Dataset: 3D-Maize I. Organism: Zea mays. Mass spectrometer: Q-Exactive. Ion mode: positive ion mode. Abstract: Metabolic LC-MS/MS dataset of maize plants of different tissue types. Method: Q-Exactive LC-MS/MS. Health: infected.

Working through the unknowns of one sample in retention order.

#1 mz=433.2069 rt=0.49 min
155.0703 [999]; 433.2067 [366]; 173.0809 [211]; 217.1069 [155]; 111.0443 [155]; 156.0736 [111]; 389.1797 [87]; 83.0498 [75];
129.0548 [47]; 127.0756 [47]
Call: Tentatively 1,4,7,14,17,20-hexaoxacyclohexacosane-8,13,21,26-tetrone, O=C1CCCCC(=O)OCCOCCOC(=O)CCCCC(=O)OCCOCCO1 (C20H32O10, [M+H]+). Likely class: Carboxylic acids and derivatives.
Chance of each structure for C20H32O10 [M+H]+: 1,4,7,14,17,20-hexaoxacyclohexacosane-8,13,21,26-tetrone, O=C1CCCCC(=O)OCCOCCOC(=O)CCCCC(=O)OCCOCCO1 (0.67); not listed (0.33)
Assigned peaks: m/z 433.2067 C20H33O10+ (precursor); m/z 389.1797 C18H29O9+ (loss of C2H4O); m/z 217.1069 C10H17O5+; m/z 173.0809 C8H13O4+; m/z 155.0703 C8H11O3+; m/z 129.0548 C6H9O3+; m/z 127.0756 C7H11O2+; m/z 111.0443 C6H7O2+; m/z 83.0498 C5H7O+

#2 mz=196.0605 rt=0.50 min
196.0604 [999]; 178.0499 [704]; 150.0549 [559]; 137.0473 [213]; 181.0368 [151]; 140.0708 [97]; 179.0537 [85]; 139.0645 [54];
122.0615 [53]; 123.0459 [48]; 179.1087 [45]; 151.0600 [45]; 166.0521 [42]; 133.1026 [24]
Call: Tentatively 2-Hydroxy-7-methoxy-2H-1,4-benzoxazin-3(4H)-one, COc1ccc2c(c1)OC(O)C(=O)N2 (C9H9NO4, [M+H]+).
Chance of each structure for C9H9NO4 [M+H]+: 2-Hydroxy-7-methoxy-2H-1,4-benzoxazin-3(4H)-one, COc1ccc2c(c1)OC(O)C(=O)N2 (0.52); not listed (0.48)
Assigned peaks: m/z 196.0604 C9H10NO4+ (precursor); m/z 181.0368 C8H7NO4+•; m/z 178.0499 C9H8NO3+ (loss of H2O); m/z 150.0549 C8H8NO2+ (loss of CH2O2); m/z 140.0708 C7H10NO2+ (loss of C2O2); m/z 137.0473 C7H7NO2+•

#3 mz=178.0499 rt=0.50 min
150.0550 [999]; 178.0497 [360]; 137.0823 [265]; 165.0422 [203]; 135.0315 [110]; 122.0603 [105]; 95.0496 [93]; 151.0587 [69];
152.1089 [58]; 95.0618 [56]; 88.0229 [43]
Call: Best ion formula, uncertain: C9H8NO3+. May be an in-source fragment.
Assigned peaks: m/z 178.0497 C9H8NO3+ (precursor); m/z 165.0422 C8H7NO3+•; m/z 150.0550 C8H8NO2+ (loss of CO); m/z 135.0315 C7H5NO2+•; m/z 122.0603 C7H8NO+ (loss of C2O2); m/z 95.0496 C6H7O+ (loss of C3HNO2)

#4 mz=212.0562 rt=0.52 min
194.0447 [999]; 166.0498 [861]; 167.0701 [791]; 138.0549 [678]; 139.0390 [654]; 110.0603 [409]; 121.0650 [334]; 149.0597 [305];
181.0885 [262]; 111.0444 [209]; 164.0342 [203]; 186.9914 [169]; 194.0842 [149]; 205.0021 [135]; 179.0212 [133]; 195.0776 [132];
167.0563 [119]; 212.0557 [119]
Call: Ion C9H10NO5+, likely [M+H]+ of C9H9NO5; structure open.
Chance of each structure for C9H9NO5 [M+H]+: DIMBOA, COc1ccc2c(c1)OC(O)C(=O)N2O (0.25); not listed (0.75)
Assigned peaks: m/z 212.0557 C9H10NO5+ (precursor); m/z 194.0447 C9H8NO4+ (loss of H2O); m/z 179.0212 C8H5NO4+•; m/z 166.0498 C8H8NO3+ (loss of CH2O2); m/z 164.0342 C8H6NO3+ (loss of CH4O2); m/z 139.0390 C7H7O3+ (loss of C2H3NO2); m/z 138.0549 C7H8NO2+ (loss of C2H2O3); m/z 121.0650 C8H9O+ (loss of CHNO4); m/z 111.0444 C6H7O2+; m/z 110.0603 C6H8NO+

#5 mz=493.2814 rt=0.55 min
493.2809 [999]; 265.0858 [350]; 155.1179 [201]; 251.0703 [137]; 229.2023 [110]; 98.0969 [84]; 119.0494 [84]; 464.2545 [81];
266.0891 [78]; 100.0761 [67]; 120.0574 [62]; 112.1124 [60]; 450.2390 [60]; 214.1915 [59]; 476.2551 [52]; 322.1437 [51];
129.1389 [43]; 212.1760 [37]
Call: [M+H]+ of C28H36N4O4; a weak lead is O=C1C2c3cc(ccc3OC2c2ccc(O)cc2)C2CC(O)=NCCCN1CCCCNCCCN2 or something close to it.
Chance of each structure for C28H36N4O4 [M+H]+: O=C1C2c3cc(ccc3OC2c2ccc(O)cc2)C2CC(O)=NCCCN1CCCCNCCCN2 (0.35); O=C1CC2NCCCNCCCCN(CCCN1)C(=O)C=Cc1ccc(O)c(c1)Oc1ccc2cc1 (0.12); O=C1CC2NCCCNCCCCN(CCCN1)C(=O)C1c3c(cccc32)OC1c1ccc(O)cc1 (0.11); O=C1CC2NCCCCNCCCN(CCCN1)C(=O)C1c3cc2ccc3OC1c1ccc(O)cc1 (0.06); not listed (0.36)
Assigned peaks: m/z 493.2809 C28H37N4O4+ (precursor); m/z 476.2551 C28H34N3O4+ (loss of NH3); m/z 464.2545 C27H34N3O4+ (loss of CH3N); m/z 450.2390 C26H32N3O4+ (loss of C2H5N); m/z 322.1437 C20H20NO3+; m/z 265.0858 C17H13O3+; m/z 251.0703 C16H11O3+; m/z 229.2023 C11H25N4O+; m/z 214.1915 C11H24N3O+; m/z 212.1760 C11H22N3O+; m/z 155.1179 C8H15N2O+; m/z 129.1389 C7H17N2+; m/z 120.0574 C8H8O+•; m/z 119.0494 C8H7O+; m/z 112.1124 C7H14N+; m/z 100.0761 C5H10NO+; m/z 98.0969 C6H12N+

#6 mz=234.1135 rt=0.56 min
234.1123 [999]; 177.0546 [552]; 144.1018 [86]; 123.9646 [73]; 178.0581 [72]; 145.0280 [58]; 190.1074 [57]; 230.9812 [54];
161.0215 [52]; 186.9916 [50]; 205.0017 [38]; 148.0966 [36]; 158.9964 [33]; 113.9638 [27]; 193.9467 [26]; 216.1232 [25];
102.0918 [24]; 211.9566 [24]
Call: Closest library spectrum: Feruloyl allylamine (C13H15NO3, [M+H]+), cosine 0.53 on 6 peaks; too weak to name it. Ranked ion formulas (unconfirmed): C13H16NO3+ (39% of fragment height).

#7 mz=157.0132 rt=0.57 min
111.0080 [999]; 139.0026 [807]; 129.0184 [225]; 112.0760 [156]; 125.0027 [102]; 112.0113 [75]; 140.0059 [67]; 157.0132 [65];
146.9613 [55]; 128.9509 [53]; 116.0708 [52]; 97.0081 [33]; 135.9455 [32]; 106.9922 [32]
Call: The ion is C6H5O5+. This scan alone may not settle the call.
Chance of each structure: Citric acid, O=C(O)CC(O)(CC(=O)O)C(=O)O as [M+H-2H2O]+ (0.30); 2-(2,5-dioxofuran-3-yl)acetic acid, O=C(O)CC1=CC(=O)OC1=O as [M+H]+ (0.15); 2,6-dioxo-3H-pyran-5-carboxylic acid, O=C1CC=C(C(=O)O)C(=O)O1 as [M+H]+ (0.08); O=C1C=C(C(=O)O)CC(=O)O1 as [M+H]+ (0.07); 2-(3-hydroxy-5-oxofuran-2-ylidene)acetic acid, O=C(O)C=C1OC(=O)C=C1O as [M+H]+ (0.03); not listed (0.37)
Assigned peaks: m/z 157.0132 C6H5O5+ (precursor); m/z 129.0184 C5H5O4+ (loss of CO); m/z 111.0080 C5H3O3+ (loss of CH2O2)

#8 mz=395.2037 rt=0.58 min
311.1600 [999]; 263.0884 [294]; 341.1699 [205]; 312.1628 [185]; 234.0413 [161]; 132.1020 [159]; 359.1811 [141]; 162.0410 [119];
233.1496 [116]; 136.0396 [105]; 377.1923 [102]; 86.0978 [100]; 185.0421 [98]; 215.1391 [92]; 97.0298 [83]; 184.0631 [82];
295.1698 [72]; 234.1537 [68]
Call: Ion C16H31N2O9+, likely [M+H]+ of C16H30N2O9; structure open. Likely class: Carboxylic acids and derivatives.
Assigned peaks: m/z 377.1923 C16H29N2O8+ (loss of H2O); m/z 359.1811 C16H27N2O7+ (loss of 2 H2O); m/z 311.1600 C15H23N2O5+ (loss of CH8O4); m/z 263.0884 C9H15N2O7+; m/z 233.1496 C10H21N2O4+; m/z 215.1391 C10H19N2O3+; m/z 162.0410 C5H8NO5+; m/z 136.0396 C7H6NO2+; m/z 132.1020 C6H14NO2+

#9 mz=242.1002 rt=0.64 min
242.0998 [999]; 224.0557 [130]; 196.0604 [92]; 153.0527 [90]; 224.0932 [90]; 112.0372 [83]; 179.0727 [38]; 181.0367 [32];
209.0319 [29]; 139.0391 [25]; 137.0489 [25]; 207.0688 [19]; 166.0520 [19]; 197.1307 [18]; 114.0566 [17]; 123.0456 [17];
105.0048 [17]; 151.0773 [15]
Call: The ion is C9H17NNaO5+. This ion alone may not settle the call.

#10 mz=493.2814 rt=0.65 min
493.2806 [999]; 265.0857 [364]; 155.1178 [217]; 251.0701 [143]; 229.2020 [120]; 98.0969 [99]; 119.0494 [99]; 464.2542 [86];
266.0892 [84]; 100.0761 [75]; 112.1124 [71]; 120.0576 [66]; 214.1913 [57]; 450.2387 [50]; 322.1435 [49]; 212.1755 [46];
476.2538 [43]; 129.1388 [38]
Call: [M+H]+ of C28H36N4O4; a weak lead is O=C1C2c3cc(ccc3OC2c2ccc(O)cc2)C2CC(O)=NCCCN1CCCCNCCCN2 or something close to it.
Chance of each structure for C28H36N4O4 [M+H]+: O=C1C2c3cc(ccc3OC2c2ccc(O)cc2)C2CC(O)=NCCCN1CCCCNCCCN2 (0.35); O=C1CC2NCCCNCCCCN(CCCN1)C(=O)C=Cc1ccc(O)c(c1)Oc1ccc2cc1 (0.12); O=C1CC2NCCCNCCCCN(CCCN1)C(=O)C1c3c(cccc32)OC1c1ccc(O)cc1 (0.11); O=C1CC2NCCCCNCCCN(CCCN1)C(=O)C1c3cc2ccc3OC1c1ccc(O)cc1 (0.06); not listed (0.36)
Assigned peaks: m/z 493.2806 C28H37N4O4+ (precursor); m/z 476.2538 C28H34N3O4+ (loss of NH3); m/z 464.2542 C27H34N3O4+ (loss of CH3N); m/z 450.2387 C26H32N3O4+ (loss of C2H5N); m/z 322.1435 C20H20NO3+; m/z 265.0857 C17H13O3+; m/z 251.0701 C16H11O3+; m/z 229.2020 C11H25N4O+; m/z 214.1913 C11H24N3O+; m/z 212.1755 C11H22N3O+; m/z 155.1178 C8H15N2O+; m/z 129.1388 C7H17N2+; m/z 120.0576 C8H8O+•; m/z 119.0494 C8H7O+; m/z 112.1124 C7H14N+; m/z 100.0761 C5H10NO+; m/z 98.0969 C6H12N+

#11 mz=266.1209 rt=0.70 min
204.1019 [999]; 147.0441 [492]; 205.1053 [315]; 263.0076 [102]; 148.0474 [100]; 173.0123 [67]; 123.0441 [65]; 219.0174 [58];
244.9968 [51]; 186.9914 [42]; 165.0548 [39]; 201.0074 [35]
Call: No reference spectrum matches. Ranked ion formulas (unconfirmed): C14H20NO2S+ (44% of fragment height). If right, neutral C14H19NO2S, [M+H]+. Under C14H20NO2S+: assigned ions: 204.1019 C12H14NO2+, 147.0441 C9H7O2+, 123.0441 C7H7O2+.

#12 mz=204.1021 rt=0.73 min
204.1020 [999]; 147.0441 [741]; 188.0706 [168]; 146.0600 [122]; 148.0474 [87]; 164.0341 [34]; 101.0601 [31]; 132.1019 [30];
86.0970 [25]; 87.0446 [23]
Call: [M+H]+ of C12H13NO2; a weak lead is N-cyclopropyl-3-(4-hydroxyphenyl)prop-2-enamide, O=C(C=Cc1ccc(O)cc1)NC1CC1 or something close to it.
Chance of each structure for C12H13NO2 [M+H]+: N-cyclopropyl-3-(4-hydroxyphenyl)prop-2-enamide, O=C(C=Cc1ccc(O)cc1)NC1CC1 (0.42); 3-(4-hydroxyphenyl)-N-prop-2-enylprop-2-enamide, C=CCNC(=O)C=Cc1ccc(O)cc1 (0.23); not listed (0.35)
Assigned peaks: m/z 204.1020 C12H14NO2+ (precursor); m/z 188.0706 C11H10NO2+ (loss of CH4); m/z 147.0441 C9H7O2+ (loss of C3H7N); m/z 146.0600 C9H8NO+ (loss of C3H6O); m/z 101.0601 C5H9O2+

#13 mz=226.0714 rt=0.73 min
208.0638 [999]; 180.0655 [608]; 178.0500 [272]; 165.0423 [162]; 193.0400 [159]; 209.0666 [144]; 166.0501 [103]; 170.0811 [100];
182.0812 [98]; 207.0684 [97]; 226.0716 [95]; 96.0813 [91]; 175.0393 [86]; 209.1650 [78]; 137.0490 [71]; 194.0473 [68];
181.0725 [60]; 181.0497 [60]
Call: Ion C10H12NO5+, likely [M+H]+ of C10H11NO5; structure open.

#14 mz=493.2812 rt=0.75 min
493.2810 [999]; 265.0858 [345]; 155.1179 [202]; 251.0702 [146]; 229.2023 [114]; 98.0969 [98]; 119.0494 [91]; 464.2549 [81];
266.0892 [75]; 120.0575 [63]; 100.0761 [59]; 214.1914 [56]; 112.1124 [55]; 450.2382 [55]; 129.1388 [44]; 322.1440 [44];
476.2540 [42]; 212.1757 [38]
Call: [M+H]+ of C28H36N4O4; a weak lead is O=C1C2c3cc(ccc3OC2c2ccc(O)cc2)C2CC(O)=NCCCN1CCCCNCCCN2 or something close to it.
Chance of each structure for C28H36N4O4 [M+H]+: O=C1C2c3cc(ccc3OC2c2ccc(O)cc2)C2CC(O)=NCCCN1CCCCNCCCN2 (0.35); O=C1CC2NCCCNCCCCN(CCCN1)C(=O)C=Cc1ccc(O)c(c1)Oc1ccc2cc1 (0.12); O=C1CC2NCCCNCCCCN(CCCN1)C(=O)C1c3c(cccc32)OC1c1ccc(O)cc1 (0.11); O=C1CC2NCCCCNCCCN(CCCN1)C(=O)C1c3cc2ccc3OC1c1ccc(O)cc1 (0.06); not listed (0.36)
Assigned peaks: m/z 493.2810 C28H37N4O4+ (precursor); m/z 476.2540 C28H34N3O4+ (loss of NH3); m/z 464.2549 C27H34N3O4+ (loss of CH3N); m/z 450.2382 C26H32N3O4+ (loss of C2H5N); m/z 322.1440 C20H20NO3+; m/z 265.0858 C17H13O3+; m/z 251.0702 C16H11O3+; m/z 229.2023 C11H25N4O+; m/z 214.1914 C11H24N3O+; m/z 212.1757 C11H22N3O+; m/z 155.1179 C8H15N2O+; m/z 129.1388 C7H17N2+; m/z 120.0575 C8H8O+•; m/z 119.0494 C8H7O+; m/z 112.1124 C7H14N+; m/z 100.0761 C5H10NO+; m/z 98.0969 C6H12N+

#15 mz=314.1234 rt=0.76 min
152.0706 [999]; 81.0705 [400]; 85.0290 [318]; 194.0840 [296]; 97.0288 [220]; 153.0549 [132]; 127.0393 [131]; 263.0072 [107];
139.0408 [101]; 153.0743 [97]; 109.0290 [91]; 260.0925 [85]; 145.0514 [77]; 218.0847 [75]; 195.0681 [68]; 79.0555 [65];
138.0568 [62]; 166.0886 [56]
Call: Ion C14H20NO7+, likely [M+H]+ of C14H19NO7; structure open.
Chance of each structure for C14H19NO7 [M+H]+: O=C1C2CC=CCC2C(=O)N1C1OC(CO)C(O)C(O)C1O (in silico) (0.20); not listed (0.80)
Assigned peaks: m/z 260.0925 C14H14NO4+ (loss of 3 H2O); m/z 153.0549 C8H9O3+; m/z 152.0706 C8H10NO2+; m/z 127.0393 C6H7O3+; m/z 109.0290 C6H5O2+; m/z 97.0288 C5H5O2+; m/z 85.0290 C4H5O2+; m/z 81.0705 C6H9+
